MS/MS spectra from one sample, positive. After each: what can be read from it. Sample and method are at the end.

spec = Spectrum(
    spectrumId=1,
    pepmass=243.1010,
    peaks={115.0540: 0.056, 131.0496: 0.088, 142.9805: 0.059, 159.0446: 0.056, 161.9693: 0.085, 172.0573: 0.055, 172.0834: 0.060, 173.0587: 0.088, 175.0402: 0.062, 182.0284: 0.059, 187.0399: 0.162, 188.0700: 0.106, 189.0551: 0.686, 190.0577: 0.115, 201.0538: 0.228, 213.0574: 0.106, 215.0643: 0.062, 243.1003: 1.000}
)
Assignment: The ion is C15H15O3+. RT = 12.9 min

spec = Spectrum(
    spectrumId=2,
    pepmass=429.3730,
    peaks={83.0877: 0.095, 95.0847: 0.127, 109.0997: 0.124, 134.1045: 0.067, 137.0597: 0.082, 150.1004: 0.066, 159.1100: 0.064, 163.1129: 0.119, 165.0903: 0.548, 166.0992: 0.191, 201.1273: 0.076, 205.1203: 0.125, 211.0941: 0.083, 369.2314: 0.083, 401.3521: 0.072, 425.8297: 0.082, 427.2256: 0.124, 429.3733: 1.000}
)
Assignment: Ion formula probably C29H49O2+. RT = 12.9 min

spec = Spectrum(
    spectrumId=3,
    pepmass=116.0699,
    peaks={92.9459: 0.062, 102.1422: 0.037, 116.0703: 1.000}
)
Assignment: The ion is C5H10NO2+. This scan alone may not settle the call. RT = 12.8 min

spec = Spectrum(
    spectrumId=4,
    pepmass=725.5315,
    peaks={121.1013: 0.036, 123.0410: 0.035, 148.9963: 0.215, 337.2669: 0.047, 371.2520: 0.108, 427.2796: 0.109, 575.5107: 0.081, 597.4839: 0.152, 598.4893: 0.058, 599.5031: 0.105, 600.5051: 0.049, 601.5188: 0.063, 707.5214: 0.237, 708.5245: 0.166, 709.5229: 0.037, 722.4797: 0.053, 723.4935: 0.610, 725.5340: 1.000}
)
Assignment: Mass differences fit H2O to 707.5214. Low-mass fragments fit 121.1013 C9H13+. No confident formula. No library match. RT = 12.8 min

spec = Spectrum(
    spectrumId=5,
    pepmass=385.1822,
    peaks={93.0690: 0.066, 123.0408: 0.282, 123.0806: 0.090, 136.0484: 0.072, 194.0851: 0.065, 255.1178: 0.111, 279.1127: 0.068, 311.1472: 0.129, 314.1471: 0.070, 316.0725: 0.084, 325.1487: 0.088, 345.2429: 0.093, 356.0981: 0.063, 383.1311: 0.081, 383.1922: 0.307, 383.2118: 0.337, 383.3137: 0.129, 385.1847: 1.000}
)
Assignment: Low-mass fragments fit 123.0806 C8H11O+, 93.0690 C7H9+. No confident formula. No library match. RT = 13.0 min

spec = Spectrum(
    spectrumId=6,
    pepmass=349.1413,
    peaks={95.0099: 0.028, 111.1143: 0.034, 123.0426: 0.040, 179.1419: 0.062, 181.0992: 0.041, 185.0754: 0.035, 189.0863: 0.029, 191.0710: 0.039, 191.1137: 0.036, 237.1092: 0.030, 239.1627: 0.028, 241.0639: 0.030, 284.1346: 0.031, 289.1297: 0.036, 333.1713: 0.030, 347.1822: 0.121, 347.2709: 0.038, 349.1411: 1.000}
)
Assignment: Ion formula probably C20H22NaO4+. This scan alone may not settle the call. RT = 12.9 min

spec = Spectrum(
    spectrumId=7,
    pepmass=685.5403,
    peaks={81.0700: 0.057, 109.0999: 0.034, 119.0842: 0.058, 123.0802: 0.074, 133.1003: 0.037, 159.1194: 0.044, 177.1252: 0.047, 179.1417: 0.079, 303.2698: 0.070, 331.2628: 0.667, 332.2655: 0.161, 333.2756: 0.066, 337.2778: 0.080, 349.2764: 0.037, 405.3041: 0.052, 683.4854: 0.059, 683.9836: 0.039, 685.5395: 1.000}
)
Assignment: Ion formula probably C43H73O6+. This scan alone may not settle the call. RT = 12.8 min.
Annotated peaks: 685.5395 precursor | 331.2628 C22H35O2+ | 179.1417 C12H19O+ | 133.1003 C10H13+ | 123.0802 C8H11O+ | 119.0842 C9H11+ | 109.0999 C8H13+ | 81.0700 C6H9+

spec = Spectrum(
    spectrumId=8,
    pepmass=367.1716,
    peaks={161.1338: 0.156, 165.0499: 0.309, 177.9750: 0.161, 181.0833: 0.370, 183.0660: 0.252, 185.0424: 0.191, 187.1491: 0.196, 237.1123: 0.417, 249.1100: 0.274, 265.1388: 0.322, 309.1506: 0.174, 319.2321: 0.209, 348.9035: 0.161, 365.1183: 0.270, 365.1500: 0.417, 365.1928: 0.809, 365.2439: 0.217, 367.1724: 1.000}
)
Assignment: Ion formula probably C17H28NaO7+. The call may need more than this one scan. Some main peaks are unassigned, so the spectrum may be mixed. RT = 13.0 min

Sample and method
Source: Citrus sinensis
Acquired on: maXis 4G
Study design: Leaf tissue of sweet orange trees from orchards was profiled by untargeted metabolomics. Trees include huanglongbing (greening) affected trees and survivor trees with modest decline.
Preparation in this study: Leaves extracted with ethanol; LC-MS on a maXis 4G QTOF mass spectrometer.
Extract: ethanol
Material: leaf
Method: maXis 4G LC-MS
Dataset: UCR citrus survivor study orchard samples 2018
